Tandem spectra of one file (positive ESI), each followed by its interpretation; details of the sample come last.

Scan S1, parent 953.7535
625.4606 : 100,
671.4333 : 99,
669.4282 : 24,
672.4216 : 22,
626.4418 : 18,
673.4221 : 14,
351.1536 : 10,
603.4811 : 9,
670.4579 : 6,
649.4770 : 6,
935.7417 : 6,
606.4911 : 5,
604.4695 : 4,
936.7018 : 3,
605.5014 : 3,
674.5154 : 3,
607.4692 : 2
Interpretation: Ion formula C61H102NaO6+; adduct and structure open. A better scan would help confirm this. It comes off at 1642 s.

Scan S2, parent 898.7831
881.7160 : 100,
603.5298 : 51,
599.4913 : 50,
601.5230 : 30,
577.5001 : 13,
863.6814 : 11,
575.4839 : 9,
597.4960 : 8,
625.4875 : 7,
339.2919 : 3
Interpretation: Ion formula C57H104NO6+; adduct and structure open. It comes off at 1645 s.

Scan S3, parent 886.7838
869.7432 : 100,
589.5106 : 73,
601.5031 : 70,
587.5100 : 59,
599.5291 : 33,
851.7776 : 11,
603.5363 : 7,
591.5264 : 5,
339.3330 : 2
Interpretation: Ion formula C56H104NO6+; adduct and structure open. It comes off at 1646 s.

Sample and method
Organism or sample type: Homo sapiens
Instrument: LTQ Velos ETD
Run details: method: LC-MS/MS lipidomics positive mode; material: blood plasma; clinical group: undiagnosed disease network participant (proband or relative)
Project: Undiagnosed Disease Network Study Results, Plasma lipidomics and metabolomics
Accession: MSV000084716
